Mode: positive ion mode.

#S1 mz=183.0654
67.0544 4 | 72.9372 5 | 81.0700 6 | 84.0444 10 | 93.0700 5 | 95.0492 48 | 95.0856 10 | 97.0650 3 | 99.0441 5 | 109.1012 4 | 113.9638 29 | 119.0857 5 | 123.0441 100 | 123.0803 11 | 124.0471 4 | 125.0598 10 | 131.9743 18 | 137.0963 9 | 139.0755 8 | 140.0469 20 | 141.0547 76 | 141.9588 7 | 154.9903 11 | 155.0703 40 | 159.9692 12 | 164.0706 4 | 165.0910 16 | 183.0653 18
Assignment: Tentatively Syringaldehyde, COc1cc(C=O)cc(OC)c1O or a related isomer (C9H10O4, [M+H]+). It comes off at 429 s.
Fragment ions: 67.0544 = C5H7+; 81.0700 = C6H9+; 93.0700 = C7H9+; 95.0492 = C6H7O+; 95.0856 = C7H11+; 99.0441 = C5H7O2+; 123.0441 = C7H7O2+; 125.0598 = C7H9O2+; 139.0755 = C8H11O2+; 140.0469 = C7H8O3+•; 141.0547 = C7H9O3+; 155.0703 = C8H11O3+; 183.0653 = C9H11O4+ precursor
Structure candidates for C9H10O4 [M+H]+, most likely first: Syringaldehyde, COc1cc(C=O)cc(OC)c1O: 0.26; 3,4-Dimethoxy-5-hydroxybenzaldehyde, COc1cc(C=O)cc(O)c1OC: 0.10; 4-Hydroxy-2,6-dimethoxybenzaldehyde, COc1cc(O)cc(OC)c1C=O: 0.06; other: 0.58

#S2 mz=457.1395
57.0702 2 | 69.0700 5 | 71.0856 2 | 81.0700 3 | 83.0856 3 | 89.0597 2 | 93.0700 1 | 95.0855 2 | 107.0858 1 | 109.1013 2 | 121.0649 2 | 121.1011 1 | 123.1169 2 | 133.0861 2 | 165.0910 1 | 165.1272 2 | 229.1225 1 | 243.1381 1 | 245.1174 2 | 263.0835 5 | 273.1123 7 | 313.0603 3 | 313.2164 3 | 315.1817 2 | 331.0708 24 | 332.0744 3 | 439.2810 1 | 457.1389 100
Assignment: Formula candidates: C17H31O10P2+ 0.14. Low-mass fragments fit 165.1272 C11H17O+, 133.0861 C6H13O3+, 123.1169 C9H15+, 121.0649 C8H9O+, 109.1013 C8H13+, 107.0858 C8H11+, 95.0855 C7H11+, 93.0700 C7H9+, 89.0597 C4H9O2+, 83.0856 C6H11+, 81.0700 C6H9+, 71.0856 C5H11+, 69.0700 C5H9+, 57.0702 C4H9+. It comes off at 426 s.

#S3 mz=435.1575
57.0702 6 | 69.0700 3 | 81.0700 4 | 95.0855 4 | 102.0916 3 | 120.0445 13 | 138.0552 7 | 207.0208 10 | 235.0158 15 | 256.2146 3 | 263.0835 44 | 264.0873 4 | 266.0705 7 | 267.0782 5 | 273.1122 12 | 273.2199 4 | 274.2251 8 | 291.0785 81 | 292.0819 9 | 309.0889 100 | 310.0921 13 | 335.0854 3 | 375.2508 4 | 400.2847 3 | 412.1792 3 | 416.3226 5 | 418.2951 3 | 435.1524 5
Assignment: Low-mass fragments fit 138.0552 C7H8NO2+, 57.0702 C4H9+. It comes off at 426 s.

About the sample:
Instrument: Q Exactive
Method: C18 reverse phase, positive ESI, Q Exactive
Run type: pooled QC
Project: Chemical and Genetic Fungal Diversity
Keywords: LCMS, ALTERNARIA
MassIVE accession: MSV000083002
